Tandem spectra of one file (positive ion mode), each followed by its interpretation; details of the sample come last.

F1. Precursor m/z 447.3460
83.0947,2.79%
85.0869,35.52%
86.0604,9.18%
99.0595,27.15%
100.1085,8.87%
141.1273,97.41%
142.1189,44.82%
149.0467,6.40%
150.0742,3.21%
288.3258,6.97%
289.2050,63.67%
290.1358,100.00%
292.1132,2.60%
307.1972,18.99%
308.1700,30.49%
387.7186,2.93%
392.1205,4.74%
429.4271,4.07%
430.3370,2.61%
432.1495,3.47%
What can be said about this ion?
Tentative composition C28H47O4+. A better scan would help confirm this. Much of the strong signal is not assigned to this ion. It comes off at 31.9 min.

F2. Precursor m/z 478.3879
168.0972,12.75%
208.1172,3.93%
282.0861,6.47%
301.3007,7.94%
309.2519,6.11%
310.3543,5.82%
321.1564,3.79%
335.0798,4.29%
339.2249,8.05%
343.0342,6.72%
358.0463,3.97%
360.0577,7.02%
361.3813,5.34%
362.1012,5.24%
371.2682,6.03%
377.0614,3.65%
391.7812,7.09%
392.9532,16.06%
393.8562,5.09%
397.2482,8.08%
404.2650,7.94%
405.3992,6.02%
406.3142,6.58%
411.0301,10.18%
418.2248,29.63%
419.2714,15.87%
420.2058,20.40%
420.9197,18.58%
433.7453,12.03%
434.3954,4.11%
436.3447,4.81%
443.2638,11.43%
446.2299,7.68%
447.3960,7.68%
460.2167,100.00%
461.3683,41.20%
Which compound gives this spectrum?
Tentative composition C29H52NO4+. It comes off at 31.9 min.

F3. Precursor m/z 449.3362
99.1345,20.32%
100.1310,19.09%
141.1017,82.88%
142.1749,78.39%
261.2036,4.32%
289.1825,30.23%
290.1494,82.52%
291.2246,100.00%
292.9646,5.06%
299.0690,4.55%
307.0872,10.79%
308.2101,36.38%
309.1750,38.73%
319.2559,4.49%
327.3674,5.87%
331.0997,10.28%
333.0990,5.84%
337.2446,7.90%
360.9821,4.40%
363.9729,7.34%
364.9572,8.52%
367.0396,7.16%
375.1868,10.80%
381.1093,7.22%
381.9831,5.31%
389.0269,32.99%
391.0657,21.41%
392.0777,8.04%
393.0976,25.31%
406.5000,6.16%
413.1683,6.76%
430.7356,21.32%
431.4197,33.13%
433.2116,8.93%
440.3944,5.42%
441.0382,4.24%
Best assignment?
Tentative composition C26H45N2O4+. A better scan would help confirm this. It comes off at 32.4 min.

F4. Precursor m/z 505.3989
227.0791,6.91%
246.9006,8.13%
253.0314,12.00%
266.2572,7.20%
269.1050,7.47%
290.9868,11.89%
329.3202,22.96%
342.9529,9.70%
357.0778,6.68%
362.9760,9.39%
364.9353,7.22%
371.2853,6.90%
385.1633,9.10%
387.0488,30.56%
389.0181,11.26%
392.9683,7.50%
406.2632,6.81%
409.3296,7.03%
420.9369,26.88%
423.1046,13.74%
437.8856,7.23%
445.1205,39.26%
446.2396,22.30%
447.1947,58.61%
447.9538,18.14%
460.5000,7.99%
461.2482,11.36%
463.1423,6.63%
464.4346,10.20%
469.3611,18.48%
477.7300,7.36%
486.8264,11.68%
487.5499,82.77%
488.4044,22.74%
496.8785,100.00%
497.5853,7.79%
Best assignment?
Tentative composition C30H53N2O4+. A better scan would help confirm this. Much of the strong signal is not assigned to this ion. It comes off at 32.5 min.

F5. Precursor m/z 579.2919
95.0853,21.52% C7H11+
97.1007,12.81% C7H13+
107.1229,3.59%
109.1011,23.29% C8H13+
109.9257,3.54%
111.1166,7.40% C8H15+
121.1005,4.71% C9H13+
123.1166,10.42% C9H15+
128.9527,5.83%
133.0861,6.04%
135.1177,4.24% C10H15+
137.1333,5.04% C10H17+
146.8706,3.54%
149.1343,3.40%
154.1402,3.48%
158.9800,3.00%
230.7547,3.30%
239.2386,4.74%
267.2686,4.67% C18H35O+
276.1804,3.34%
301.1410,100.00% C16H22NaO4+
355.6897,3.38%
357.1463,4.44% C22H22NaO3+
429.1774,3.16%
560.2810,4.21%
Best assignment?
Tentative composition C32H44NaO8+. It comes off at 32.5 min.

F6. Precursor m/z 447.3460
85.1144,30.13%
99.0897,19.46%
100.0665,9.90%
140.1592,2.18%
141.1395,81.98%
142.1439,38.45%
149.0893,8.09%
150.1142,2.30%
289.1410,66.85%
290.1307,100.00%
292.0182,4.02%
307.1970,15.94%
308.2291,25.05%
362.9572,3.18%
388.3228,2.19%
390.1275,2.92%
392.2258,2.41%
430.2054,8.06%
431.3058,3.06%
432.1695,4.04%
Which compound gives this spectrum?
Tentative composition C28H47O4+. A better scan would help confirm this. Much of the strong signal is not assigned to this ion. It comes off at 32.6 min.

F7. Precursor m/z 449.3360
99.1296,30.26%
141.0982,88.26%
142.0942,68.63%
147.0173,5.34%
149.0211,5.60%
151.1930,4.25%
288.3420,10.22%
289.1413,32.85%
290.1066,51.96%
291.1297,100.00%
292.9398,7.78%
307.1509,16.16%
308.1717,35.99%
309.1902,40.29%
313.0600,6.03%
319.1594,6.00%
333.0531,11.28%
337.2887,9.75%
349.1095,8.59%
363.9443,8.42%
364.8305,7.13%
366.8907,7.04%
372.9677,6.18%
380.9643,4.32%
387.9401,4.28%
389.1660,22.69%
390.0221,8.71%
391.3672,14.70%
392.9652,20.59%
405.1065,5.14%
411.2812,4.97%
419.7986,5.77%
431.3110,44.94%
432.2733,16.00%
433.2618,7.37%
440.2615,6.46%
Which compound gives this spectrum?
Tentative composition C26H45N2O4+. A better scan would help confirm this. Much of the strong signal is not assigned to this ion. It comes off at 32.9 min.

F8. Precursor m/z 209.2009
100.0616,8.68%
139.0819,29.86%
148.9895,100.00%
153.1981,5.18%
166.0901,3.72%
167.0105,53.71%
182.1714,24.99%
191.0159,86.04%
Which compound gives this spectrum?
Reads as siloxane background ion. A better scan would help confirm this. It comes off at 32.9 min.

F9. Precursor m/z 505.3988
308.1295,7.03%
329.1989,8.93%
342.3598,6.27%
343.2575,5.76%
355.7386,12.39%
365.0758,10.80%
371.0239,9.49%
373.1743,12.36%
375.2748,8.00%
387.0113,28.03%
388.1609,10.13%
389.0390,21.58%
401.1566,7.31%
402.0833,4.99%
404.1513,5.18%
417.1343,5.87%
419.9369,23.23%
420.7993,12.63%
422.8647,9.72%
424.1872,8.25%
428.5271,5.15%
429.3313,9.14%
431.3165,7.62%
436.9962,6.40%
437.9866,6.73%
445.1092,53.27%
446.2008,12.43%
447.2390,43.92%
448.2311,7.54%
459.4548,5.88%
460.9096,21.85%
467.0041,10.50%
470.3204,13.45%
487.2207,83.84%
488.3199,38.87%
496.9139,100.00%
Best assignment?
Tentative composition C30H53N2O4+. A better scan would help confirm this. Much of the strong signal is not assigned to this ion. It comes off at 33.0 min.

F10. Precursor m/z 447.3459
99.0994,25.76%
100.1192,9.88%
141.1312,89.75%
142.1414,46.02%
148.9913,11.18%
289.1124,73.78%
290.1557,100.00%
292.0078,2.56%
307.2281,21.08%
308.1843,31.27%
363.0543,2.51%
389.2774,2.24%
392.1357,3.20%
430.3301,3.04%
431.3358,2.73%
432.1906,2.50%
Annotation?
Tentative composition C28H47O4+. Much of the strong signal is not assigned to this ion. It comes off at 33.0 min.

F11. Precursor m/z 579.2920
91.8899,4.12%
95.0853,24.43% C7H11+
97.1009,16.30% C7H13+
109.1010,16.66% C8H13+
118.1293,3.43%
123.1164,9.41% C9H15+
128.9539,7.68%
134.9063,3.44%
135.1175,4.30% C10H15+
204.0458,4.52%
210.9991,4.86%
237.8619,4.03%
239.2380,5.99%
260.7075,3.61%
266.2793,3.24%
301.1408,100.00% C16H22NaO4+
412.9750,3.83%
422.8794,3.16%
579.2985,9.07% C32H44NaO8+ precursor
Best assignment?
Tentative composition C32H44NaO8+. It comes off at 33.2 min.

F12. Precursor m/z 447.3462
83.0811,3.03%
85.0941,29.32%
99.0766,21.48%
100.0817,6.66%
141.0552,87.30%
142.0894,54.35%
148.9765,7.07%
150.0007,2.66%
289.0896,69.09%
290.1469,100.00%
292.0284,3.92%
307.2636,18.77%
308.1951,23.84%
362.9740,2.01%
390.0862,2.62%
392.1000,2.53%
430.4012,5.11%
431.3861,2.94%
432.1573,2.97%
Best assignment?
Tentative composition C28H47O4+. A better scan would help confirm this. Much of the strong signal is not assigned to this ion. It comes off at 33.7 min.

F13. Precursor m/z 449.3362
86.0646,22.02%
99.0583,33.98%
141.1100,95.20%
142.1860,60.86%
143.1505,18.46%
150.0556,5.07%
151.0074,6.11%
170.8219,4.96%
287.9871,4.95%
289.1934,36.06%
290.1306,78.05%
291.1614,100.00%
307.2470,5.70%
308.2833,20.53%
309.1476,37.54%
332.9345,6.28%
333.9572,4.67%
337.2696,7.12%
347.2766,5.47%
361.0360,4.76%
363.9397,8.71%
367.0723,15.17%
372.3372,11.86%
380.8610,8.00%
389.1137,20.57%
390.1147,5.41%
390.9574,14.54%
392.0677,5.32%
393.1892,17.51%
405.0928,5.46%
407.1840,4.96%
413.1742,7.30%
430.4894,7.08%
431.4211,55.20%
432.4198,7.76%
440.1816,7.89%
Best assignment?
Tentative composition C26H45N2O4+. A better scan would help confirm this. Much of the strong signal is not assigned to this ion. It comes off at 33.8 min.

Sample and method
Species: Homo sapiens
Preparation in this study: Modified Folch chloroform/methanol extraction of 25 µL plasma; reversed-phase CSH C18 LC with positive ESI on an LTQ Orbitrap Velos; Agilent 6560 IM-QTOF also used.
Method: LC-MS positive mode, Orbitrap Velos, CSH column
Material: plasma
Extract: modified Folch chloroform/methanol
Dataset: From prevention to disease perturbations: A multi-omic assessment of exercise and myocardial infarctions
